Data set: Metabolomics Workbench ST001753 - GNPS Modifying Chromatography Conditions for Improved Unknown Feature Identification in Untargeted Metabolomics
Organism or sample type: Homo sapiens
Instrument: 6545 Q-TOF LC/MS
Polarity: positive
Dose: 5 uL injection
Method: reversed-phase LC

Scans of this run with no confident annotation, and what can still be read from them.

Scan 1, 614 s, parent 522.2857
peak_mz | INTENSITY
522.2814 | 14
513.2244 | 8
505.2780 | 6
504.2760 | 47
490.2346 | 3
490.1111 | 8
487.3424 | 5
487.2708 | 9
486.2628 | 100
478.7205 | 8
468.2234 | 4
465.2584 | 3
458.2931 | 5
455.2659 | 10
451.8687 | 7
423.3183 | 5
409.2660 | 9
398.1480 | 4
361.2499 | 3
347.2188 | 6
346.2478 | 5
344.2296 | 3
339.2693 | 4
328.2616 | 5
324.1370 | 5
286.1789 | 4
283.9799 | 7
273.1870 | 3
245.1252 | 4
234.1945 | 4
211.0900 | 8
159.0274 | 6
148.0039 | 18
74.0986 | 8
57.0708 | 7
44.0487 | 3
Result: [M+Na]+ of C26H45NO6S; a weak lead is Taurodeoxycholic acid, CC(CCC(=O)NCCS(=O)(=O)O)C1CCC2C3CCC4CC(O)CCC4(C)C3CC(O)C12C or something close to it. Class: Steroids and steroid derivatives.
Possible structures for C26H45NO6S [M+Na]+ (probability): Taurodeoxycholic acid, CC(CCC(=O)NCCS(=O)(=O)O)C1CCC2C3CCC4CC(O)CCC4(C)C3CC(O)C12C: 32%; not listed: 68%
Peaks: m/z 522.2814 precursor; m/z 504.2760 C26H43NNaO5S+ (H2O lost); m/z 57.0708 C4H9+

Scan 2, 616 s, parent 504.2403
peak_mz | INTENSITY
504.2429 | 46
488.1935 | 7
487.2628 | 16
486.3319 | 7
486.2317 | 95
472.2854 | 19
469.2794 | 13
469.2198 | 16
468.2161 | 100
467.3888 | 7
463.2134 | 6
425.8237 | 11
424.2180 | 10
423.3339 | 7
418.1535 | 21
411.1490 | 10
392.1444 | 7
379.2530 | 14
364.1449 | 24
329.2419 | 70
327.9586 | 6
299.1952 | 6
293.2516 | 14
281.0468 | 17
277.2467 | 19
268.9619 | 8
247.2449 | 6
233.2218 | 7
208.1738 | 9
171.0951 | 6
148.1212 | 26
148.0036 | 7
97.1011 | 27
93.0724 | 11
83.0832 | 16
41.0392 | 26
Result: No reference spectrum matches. Formula candidates: C18H38N3O13+ (65% of fragment height). Neutral losses: 2 H2O to 468.2161. By mass alone: 97.1011 C7H13+, 41.0392 C3H5+.

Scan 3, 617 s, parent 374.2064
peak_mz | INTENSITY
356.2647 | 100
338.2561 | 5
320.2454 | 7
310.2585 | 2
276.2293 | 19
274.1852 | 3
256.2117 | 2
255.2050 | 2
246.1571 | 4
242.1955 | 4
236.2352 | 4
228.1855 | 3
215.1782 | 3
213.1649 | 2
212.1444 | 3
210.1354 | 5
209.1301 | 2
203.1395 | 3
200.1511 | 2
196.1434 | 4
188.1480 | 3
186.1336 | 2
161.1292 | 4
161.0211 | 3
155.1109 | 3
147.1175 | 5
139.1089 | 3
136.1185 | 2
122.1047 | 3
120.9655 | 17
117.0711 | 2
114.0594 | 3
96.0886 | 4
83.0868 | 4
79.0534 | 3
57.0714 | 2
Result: Best ion formula, uncertain: C16H34NNaO5P+. Much of the strong signal is not assigned to this ion.
